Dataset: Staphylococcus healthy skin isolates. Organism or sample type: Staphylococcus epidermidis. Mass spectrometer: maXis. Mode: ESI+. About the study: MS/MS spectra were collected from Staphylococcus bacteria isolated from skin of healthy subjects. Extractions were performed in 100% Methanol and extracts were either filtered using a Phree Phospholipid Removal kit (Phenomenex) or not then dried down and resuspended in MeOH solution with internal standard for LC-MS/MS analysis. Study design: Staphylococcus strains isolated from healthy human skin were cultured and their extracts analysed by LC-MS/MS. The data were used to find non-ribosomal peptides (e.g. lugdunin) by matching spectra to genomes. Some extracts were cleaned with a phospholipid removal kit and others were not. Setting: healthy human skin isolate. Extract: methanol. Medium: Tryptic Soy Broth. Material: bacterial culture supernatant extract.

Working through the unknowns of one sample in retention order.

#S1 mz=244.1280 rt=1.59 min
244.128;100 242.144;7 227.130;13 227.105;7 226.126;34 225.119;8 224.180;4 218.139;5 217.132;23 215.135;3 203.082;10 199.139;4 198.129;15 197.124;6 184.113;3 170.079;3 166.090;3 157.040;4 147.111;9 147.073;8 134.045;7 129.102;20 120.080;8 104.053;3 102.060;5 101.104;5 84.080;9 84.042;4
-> Fragments with one fitting formula: 147.111 C6H15N2O2+, 84.080 C5H10N+. Often a marker: 84.080 (lysine or pipecolate immonium); isomers are possible. No formula scored well. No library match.

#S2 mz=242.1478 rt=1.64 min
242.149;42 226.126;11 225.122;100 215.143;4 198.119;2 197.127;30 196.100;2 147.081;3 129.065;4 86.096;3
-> Likely CC(C)CC1NC(=O)C(CCC(N)=O)NC1=O or a close isomer (C11H19N3O3, [M+H]+). (p = 0.70).
Candidates for C11H19N3O3 [M+H]+, with the chance of each: CC(C)CC1NC(=O)C(CCC(N)=O)NC1=O 70%; not listed 30%
Peak formulas, by exact mass: 129.065 C5H9N2O2+ loss of C6H11NO; 197.127 C10H17N2O2+ loss of CH3NO; 225.122 C11H17N2O3+ loss of NH3; 242.149 C11H20N3O3+ (precursor)

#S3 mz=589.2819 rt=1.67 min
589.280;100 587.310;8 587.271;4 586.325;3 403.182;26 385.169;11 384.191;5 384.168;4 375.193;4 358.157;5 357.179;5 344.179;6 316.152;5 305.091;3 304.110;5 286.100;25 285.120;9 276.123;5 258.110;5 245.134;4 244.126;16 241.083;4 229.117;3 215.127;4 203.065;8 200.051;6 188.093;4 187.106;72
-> Best ion formula, uncertain: C24H41N6O11+. (p = 0.75)

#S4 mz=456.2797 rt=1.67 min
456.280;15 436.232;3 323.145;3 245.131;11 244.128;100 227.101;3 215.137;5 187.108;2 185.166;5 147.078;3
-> C21H38N5O6+; most likely C21H37N5O6 as [M+H]+. No structure assigned. (p = 0.74).
Candidates for C21H37N5O6 [M+H]+, with the chance of each: CCC(C)C(N)C(=O)NC(C(=O)N1CCCC1C(=O)NC(CCC(N)=O)C(=O)O)C(C)C (in silico) 6%; CC(C)CC(N)C(=O)NC(C(=O)N1CCCC1C(=O)NC(CCC(N)=O)C(=O)O)C(C)C (in silico) 4%; not listed 90%
Peak formulas, by exact mass: 185.166 C10H21N2O+; 244.128 C10H18N3O4+; 456.280 C21H38N5O6+ (precursor)

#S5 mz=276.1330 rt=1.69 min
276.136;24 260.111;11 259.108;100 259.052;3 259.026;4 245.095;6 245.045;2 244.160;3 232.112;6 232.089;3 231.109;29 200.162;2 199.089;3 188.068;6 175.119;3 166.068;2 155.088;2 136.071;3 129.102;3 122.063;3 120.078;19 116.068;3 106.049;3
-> The ion is C14H18N3O3+. Class: Carboxylic acids and derivatives. A better scan would help confirm this. (p = 0.97).
Candidates for C14H17N3O3 [M+H]+, with the chance of each: Cyclo(S-Phe-S-Gln), NC(=O)CCC1NC(=O)C(Cc2ccccc2)NC1=O 30%; not listed 70%
Peak formulas, by exact mass: 259.108 C14H15N2O3+ loss of NH3; 276.136 C14H18N3O3+ (precursor)

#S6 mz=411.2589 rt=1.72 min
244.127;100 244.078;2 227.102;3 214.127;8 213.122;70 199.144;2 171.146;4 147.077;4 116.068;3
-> Likely CC(C)C(N)C(=O)NC(C(=O)N1CCCC1C(=O)N1CCCC1C(=O)O)C(C)C or a close isomer (C20H34N4O5, [M+H]+). (p = 0.74).
Candidates for C20H34N4O5 [M+H]+, with the chance of each: CC(C)C(N)C(=O)NC(C(=O)N1CCCC1C(=O)N1CCCC1C(=O)O)C(C)C 74%; not listed 26%
Peak formulas, by exact mass: 213.122 C10H17N2O3+ loss of C10H18N2O2; 244.127 C10H18N3O4+ loss of C10H17NO

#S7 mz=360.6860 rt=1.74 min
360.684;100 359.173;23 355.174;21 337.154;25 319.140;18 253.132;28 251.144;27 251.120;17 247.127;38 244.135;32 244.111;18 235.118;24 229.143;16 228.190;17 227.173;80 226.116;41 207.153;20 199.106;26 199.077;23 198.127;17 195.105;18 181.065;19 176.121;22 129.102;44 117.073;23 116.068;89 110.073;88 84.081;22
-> Fragments with one fitting formula: 84.081 C5H10N+. Often a marker: 84.081 (lysine or pipecolate immonium); isomers are possible. No formula scored well. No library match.

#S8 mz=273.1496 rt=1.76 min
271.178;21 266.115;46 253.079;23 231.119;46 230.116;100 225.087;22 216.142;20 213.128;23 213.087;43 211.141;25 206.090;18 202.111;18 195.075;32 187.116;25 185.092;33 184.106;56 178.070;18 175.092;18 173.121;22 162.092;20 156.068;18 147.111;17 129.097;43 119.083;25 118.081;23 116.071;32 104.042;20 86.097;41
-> Mass differences fit C2H4O2 to 213.128. Fragments with one fitting formula: 147.111 C6H15N2O2+, 86.097 C5H12N+. Often a marker: 86.097 (leucine or isoleucine immonium); isomers are possible. No formula scored well. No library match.

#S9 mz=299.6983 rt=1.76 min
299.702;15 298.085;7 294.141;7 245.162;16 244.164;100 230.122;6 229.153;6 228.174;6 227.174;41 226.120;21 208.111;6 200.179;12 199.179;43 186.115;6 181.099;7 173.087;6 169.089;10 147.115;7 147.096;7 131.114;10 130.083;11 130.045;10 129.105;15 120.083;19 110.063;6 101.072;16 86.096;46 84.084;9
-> Fragments with one fitting formula: 86.096 C5H12N+. Often a marker: 86.096 (leucine or isoleucine immonium); isomers are possible. No formula scored well. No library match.

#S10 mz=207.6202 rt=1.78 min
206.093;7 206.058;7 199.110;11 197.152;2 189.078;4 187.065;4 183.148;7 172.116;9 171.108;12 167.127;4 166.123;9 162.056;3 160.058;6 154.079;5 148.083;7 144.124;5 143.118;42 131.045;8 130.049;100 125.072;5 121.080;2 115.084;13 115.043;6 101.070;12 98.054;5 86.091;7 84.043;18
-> No formula scored well. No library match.

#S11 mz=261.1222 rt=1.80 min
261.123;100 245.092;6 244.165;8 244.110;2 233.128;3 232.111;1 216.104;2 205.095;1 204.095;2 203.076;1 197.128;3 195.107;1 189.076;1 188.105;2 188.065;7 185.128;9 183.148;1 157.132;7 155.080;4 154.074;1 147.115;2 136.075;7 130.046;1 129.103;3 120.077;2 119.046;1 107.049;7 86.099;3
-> The ion is C14H17N2O3+.

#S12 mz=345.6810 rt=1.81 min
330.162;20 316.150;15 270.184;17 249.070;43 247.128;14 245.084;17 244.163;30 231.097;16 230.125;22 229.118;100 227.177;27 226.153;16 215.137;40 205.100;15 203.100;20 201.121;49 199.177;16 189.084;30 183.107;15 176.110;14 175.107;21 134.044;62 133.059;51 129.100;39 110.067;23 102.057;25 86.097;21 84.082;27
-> Fragments with one fitting formula: 86.097 C5H12N+, 84.082 C5H10N+. Often a marker: 86.097 (leucine or isoleucine immonium), 84.082 (lysine or pipecolate immonium); isomers are possible. No formula scored well. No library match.

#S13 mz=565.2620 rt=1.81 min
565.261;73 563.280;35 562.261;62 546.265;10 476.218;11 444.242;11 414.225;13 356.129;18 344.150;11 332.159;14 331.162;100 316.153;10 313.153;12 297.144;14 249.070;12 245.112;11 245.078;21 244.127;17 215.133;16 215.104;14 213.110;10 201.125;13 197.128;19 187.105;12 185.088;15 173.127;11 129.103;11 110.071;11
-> C25H37N6O9+; most likely C25H36N6O9 as [M+H]+. No structure assigned. Class: Polypeptides. A better scan would help confirm this. (p = 0.88).
Peak formulas, by exact mass: 110.071 C5H8N3+; 129.103 C6H13N2O+; 173.127 C8H17N2O2+; 197.128 C10H17N2O2+; 201.125 C9H17N2O3+; 344.150 C19H22NO5+; 444.242 C19H34N5O7+ loss of C6H3NO2; 476.218 C22H30N5O7+ loss of C3H7NO2; 565.261 C25H37N6O9+ (precursor)

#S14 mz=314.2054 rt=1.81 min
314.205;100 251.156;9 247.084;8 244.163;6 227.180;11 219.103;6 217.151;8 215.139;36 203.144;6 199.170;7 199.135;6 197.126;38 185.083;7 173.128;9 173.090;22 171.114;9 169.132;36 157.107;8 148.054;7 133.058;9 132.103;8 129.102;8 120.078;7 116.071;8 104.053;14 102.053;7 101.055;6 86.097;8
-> C15H28N3O4+; most likely C15H27N3O4 as [M+H]+. No structure assigned. A better scan would help confirm this. (p = 0.90).
Candidates for C15H27N3O4 [M+H]+, with the chance of each: Pro-Val-Val, CC(C)C(NC(=O)C(NC(=O)C1CCCN1)C(C)C)C(=O)O 42%; Val-Pro-Val, CC(C)C(N)C(=O)N1CCCC1C(=O)NC(C(=O)O)C(C)C 4%; not listed 54%
Peak formulas, by exact mass: 86.097 C5H12N+; 116.071 C5H10NO2+ loss of C10H18N2O2; 129.102 C6H13N2O+ loss of C9H15NO3; 132.103 C6H14NO2+ loss of C9H14N2O2; 169.132 C9H17N2O+ loss of C6H11NO3; 171.114 C8H15N2O2+ loss of C7H13NO2; 173.090 C7H13N2O3+ loss of C8H15NO; 173.128 C8H17N2O2+ loss of C7H11NO2; 197.126 C10H17N2O2+ loss of C5H11NO2; 199.170 C12H23O2+ loss of C3H5N3O2; 203.144 C14H19O+ loss of CH9N3O3; 215.139 C10H19N2O3+ loss of C5H9NO; 244.163 C11H22N3O3+ loss of C4H6O; 314.205 C15H28N3O4+ (precursor)

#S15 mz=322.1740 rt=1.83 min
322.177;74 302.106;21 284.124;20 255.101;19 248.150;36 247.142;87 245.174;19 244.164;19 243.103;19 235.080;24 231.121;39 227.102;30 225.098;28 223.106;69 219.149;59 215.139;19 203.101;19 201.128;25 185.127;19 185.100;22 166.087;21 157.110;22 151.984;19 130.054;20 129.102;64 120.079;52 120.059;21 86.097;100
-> [M+H]+ of C16H23N3O4; a weak lead is Val-Phe-Gly, CC(C)C(N)C(=O)NC(Cc1ccccc1)C(=O)NCC(=O)O or something close to it. Class: Polypeptides. A better scan would help confirm this. (p = 0.57).
Candidates for C16H23N3O4 [M+H]+, with the chance of each: Val-Phe-Gly, CC(C)C(N)C(=O)NC(Cc1ccccc1)C(=O)NCC(=O)O 57%; not listed 43%
Peak formulas, by exact mass: 86.097 C5H12N+; 120.079 C8H10N+; 129.102 C6H13N2O+ loss of C10H11NO3; 166.087 C9H12NO2+ loss of C7H12N2O2; 185.127 C9H17N2O2+ loss of C7H7NO2; 201.128 C14H17O+ loss of C2H7N3O3; 203.101 C8H15N2O4+ loss of C8H9N; 215.139 C10H19N2O3+ loss of C6H5NO; 219.149 C13H19N2O+ loss of C3H5NO3; 223.106 C11H15N2O3+ loss of C5H9NO; 227.102 C10H15N2O4+ loss of C6H9N; 243.103 C15H15O3+ loss of CH9N3O; 247.142 C14H19N2O2+ loss of C2H5NO2; 322.177 C16H24N3O4+ (precursor)

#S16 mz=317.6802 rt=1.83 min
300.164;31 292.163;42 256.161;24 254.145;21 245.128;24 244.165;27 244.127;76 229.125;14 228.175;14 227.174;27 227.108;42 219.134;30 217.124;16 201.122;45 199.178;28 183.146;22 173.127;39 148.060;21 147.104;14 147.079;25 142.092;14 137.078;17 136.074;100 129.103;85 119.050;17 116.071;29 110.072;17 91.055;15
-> Fragments with one fitting formula: 116.071 C5H10NO2+. No formula scored well. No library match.

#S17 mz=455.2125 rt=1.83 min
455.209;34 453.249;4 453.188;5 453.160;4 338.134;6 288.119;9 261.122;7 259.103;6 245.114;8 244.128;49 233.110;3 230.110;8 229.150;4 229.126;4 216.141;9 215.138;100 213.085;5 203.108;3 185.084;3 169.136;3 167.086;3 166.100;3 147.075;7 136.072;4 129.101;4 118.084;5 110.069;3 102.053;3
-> C20H31N4O8+; most likely C20H30N4O8 as [M+H]+. No structure assigned. (p = 0.88).
Candidates, with the chance of each: CC(C)C(NC(=O)C1CCCN1C(=O)C(CCC(=O)O)NC(=O)C1CCC(=O)N1)C(=O)O as [M+H]+ (in silico) 16%; CC(C)C(NC(=O)C1CCCN1C(=O)C(CCC(=O)O)NC(=O)C(N)CCC(=O)O)C(=O)O as [M+H-H2O]+ (in silico) 3%; not listed 81%
Peak formulas, by exact mass: 129.101 C6H13N2O+; 147.075 C5H11N2O3+; 215.138 C10H19N2O3+; 244.128 C10H18N3O4+; 259.103 C9H15N4O5+ loss of C11H16O3; 288.119 C11H18N3O6+ loss of C9H13NO2; 338.134 C15H20N3O6+ loss of C5H11NO2; 455.209 C20H31N4O8+ (precursor)

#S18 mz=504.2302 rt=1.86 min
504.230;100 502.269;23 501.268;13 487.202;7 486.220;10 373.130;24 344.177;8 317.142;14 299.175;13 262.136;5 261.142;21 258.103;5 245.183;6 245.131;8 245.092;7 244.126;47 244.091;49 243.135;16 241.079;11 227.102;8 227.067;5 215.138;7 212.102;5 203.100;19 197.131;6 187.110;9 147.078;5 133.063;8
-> Mass differences fit NH3 to 487.202, H2O to 486.220. Formula candidates: C25H34N3O8+ 0.19. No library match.

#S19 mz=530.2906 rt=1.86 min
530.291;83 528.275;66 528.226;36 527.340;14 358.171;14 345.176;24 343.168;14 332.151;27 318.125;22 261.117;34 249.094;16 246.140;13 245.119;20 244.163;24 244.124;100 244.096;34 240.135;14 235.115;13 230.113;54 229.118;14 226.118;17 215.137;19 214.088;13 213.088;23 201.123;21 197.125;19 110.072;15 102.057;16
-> C22H40N7O8+; most likely C22H39N7O8 as [M+H]+. No structure assigned. A better scan would help confirm this. (p = 0.89).
Candidates for C22H39N7O8 [M+H]+, with the chance of each: CCC(C)C(N)C(=O)NCC(=O)NC(C(=O)NC(CC(N)=O)C(=O)NC(CCC(N)=O)C(=O)O)C(C)C 15%; CC(C)CC(N)C(=O)NCC(=O)NC(C(=O)NC(CC(N)=O)C(=O)NC(CCC(N)=O)C(=O)O)C(C)C (in silico) 3%; not listed 82%
Peak formulas, by exact mass: 110.072 C5H8N3+; 197.125 C5H17N4O4+; 201.123 C9H17N2O3+; 226.118 C10H16N3O3+; 244.124 C5H18N5O6+; 244.163 C11H22N3O3+; 318.125 C12H20N3O7+; 332.151 C7H22N7O8+ loss of C15H18; 343.168 C19H23N2O4+ loss of C3H17N5O4; 530.291 C22H40N7O8+ (precursor)
